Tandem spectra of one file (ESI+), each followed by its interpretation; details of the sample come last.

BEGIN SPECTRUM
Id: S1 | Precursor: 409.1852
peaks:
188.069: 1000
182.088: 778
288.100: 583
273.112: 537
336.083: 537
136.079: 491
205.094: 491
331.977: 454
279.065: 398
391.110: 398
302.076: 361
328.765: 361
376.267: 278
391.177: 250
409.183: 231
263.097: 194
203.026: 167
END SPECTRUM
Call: Ranked ion formulas (unconfirmed): C20H27F2N4OS+ (71% of fragment height). RT 68 s.

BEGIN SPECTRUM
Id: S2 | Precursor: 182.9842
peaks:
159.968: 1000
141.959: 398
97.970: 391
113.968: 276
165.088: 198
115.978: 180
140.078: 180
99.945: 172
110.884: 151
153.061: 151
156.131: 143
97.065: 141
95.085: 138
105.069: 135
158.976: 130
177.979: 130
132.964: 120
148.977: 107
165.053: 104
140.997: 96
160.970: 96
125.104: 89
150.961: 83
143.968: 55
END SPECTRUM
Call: Reads as inorganic or metal-containing ion. A better scan would help confirm this. (p = 0.78). RT 65 s.

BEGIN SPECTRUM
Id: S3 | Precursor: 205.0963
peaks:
188.070: 1000 = C11H10NO2+
146.060: 238 = C9H8NO+
205.096: 188 = C11H13N2O2+ (precursor)
159.093: 111 = C10H11N2+ tryptophan immonium
118.066: 76 = C8H8N+
189.071: 71
147.060: 64
144.082: 50 = C10H10N+
132.078: 49
END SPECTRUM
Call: [M+H]+ of C11H12N2O2, probably Tryptophan, NC(Cc1c[nH]c2ccccc12)C(=O)O. Class: Indoles and derivatives. (p = 0.82). RT 61 s.
Structure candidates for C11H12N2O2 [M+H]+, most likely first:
- Tryptophan, NC(Cc1c[nH]c2ccccc12)C(=O)O: 0.82
- not listed: 0.18

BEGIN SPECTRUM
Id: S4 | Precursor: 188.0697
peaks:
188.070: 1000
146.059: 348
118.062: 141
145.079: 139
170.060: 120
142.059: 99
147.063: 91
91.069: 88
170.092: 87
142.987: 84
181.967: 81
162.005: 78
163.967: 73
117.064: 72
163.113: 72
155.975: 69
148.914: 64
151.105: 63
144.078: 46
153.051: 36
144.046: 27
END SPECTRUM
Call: Composition C11H10NO2+; not identified further. RT 63 s.

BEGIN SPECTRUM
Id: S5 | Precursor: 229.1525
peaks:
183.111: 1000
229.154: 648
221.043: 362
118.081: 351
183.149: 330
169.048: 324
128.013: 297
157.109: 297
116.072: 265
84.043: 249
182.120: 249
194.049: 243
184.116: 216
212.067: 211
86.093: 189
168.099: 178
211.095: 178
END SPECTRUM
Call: Tentative composition C11H21N2O3+. The call may need more than this one scan. RT 64 s.

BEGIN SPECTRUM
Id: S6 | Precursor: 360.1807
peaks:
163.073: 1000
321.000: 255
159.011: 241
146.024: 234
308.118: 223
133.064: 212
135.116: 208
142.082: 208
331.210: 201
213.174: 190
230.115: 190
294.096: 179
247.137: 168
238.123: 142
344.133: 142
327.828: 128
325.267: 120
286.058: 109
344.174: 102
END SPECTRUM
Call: Tentative composition C20H26NO5+. A better scan would help confirm this. Some main peaks are unassigned, so the spectrum may be mixed. RT 53 s.

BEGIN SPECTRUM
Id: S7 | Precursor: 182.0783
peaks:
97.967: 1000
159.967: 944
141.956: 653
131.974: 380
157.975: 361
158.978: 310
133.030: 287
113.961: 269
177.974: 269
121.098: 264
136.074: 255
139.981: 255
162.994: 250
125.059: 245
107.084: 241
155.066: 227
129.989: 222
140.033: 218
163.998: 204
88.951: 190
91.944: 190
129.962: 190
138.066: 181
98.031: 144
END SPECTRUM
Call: Reads as inorganic or metal-containing ion. A better scan would help confirm this. (p = 0.78). RT 57 s.

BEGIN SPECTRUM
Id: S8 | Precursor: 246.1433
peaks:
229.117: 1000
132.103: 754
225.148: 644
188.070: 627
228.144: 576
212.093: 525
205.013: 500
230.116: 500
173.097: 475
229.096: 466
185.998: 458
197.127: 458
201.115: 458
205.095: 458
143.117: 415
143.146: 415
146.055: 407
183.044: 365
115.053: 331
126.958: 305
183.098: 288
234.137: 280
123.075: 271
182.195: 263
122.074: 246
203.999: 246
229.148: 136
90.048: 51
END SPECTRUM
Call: Mass differences fit NH3 to 229.117. By mass alone: 132.103 C6H14NO2+. RT 67 s.

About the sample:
Organism or sample type: Homo sapiens
Mass spectrometer: maXis
This injection: time: week 8; method: C18 positive ESI, maXis Q-TOF; clinical group: healthy; material: skin swab, Foot; treatment: personal products resumed
Project: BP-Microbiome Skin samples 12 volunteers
